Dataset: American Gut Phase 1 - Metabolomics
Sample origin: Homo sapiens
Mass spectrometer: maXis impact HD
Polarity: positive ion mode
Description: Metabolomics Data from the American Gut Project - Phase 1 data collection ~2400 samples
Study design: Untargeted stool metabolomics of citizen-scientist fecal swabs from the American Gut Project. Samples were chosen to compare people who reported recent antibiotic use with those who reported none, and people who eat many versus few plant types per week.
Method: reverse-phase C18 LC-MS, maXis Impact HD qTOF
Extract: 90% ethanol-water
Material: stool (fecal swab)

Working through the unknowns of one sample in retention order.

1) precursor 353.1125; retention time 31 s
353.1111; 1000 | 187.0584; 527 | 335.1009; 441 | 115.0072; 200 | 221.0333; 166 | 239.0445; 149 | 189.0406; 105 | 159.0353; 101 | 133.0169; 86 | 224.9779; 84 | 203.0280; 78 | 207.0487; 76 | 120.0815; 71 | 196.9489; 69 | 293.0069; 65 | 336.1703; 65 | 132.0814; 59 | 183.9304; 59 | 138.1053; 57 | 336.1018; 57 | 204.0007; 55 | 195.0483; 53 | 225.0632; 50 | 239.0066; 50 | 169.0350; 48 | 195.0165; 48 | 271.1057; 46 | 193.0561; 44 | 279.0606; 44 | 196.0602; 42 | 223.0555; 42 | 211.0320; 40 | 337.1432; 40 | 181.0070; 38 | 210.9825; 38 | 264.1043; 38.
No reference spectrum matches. No confident formula. Low-mass fragments fit 132.0814 C9H10N+, 120.0815 C8H10N+.

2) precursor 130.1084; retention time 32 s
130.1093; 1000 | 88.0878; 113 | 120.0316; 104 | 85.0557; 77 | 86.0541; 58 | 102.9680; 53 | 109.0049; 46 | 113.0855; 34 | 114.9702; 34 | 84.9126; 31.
Best ion formula, uncertain: C4H12N5+. This scan alone may not settle the call.

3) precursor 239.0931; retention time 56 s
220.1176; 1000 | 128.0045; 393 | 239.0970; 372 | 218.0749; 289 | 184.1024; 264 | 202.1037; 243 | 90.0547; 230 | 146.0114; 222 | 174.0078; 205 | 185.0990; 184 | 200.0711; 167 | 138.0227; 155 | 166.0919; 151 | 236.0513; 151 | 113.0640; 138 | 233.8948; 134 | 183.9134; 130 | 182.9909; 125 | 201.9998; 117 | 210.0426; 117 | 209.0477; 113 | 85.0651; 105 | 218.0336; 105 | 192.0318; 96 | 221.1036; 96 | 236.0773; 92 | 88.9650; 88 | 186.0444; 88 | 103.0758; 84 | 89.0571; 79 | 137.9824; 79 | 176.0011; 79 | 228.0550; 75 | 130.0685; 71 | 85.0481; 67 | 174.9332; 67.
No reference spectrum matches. No confident formula. Low-mass fragments fit 103.0758 C5H11O2+, 85.0651 C5H9O+.

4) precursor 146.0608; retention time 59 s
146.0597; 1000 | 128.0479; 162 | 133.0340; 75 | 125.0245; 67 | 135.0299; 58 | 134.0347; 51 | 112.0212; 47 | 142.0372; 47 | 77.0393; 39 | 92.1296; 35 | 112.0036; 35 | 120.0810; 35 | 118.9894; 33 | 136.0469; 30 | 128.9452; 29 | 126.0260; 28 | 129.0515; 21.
Best ion formula, uncertain: C9H8NO+. This scan alone may not settle the call.

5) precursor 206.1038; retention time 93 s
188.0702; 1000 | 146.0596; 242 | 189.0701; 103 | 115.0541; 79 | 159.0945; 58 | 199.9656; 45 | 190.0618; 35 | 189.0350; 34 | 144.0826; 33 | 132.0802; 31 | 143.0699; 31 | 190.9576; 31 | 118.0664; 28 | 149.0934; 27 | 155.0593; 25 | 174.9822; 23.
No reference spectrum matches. No confident formula.

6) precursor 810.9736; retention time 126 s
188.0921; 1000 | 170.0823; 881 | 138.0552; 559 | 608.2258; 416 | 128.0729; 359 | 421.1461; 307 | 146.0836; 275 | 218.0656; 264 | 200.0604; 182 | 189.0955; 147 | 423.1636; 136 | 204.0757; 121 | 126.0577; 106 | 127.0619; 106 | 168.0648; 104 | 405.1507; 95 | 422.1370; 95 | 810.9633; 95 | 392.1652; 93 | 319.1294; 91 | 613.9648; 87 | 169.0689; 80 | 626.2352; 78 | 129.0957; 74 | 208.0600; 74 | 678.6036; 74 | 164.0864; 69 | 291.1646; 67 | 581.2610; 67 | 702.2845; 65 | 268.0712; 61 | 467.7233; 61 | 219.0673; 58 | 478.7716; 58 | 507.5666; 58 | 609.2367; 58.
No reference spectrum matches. No confident formula. Low-mass fragments fit 170.0823 C8H12NO3+, 138.0552 C7H8NO2+.

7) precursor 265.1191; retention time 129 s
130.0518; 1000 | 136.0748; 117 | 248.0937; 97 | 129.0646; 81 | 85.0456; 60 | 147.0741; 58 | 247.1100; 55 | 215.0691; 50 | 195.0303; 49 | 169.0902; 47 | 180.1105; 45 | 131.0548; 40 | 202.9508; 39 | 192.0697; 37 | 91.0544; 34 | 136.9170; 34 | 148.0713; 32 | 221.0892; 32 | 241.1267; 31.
Best structure, with high confidence: Phenylacetylglutamine, NC(=O)CCC(NC(=O)Cc1ccccc1)C(=O)O (C13H16N2O4, [M+H]+).

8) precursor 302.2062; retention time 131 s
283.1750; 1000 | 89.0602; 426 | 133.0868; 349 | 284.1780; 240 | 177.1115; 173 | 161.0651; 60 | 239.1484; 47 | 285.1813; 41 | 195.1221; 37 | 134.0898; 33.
Likely magnesium adduct ion: MgC16H31O2Na+.
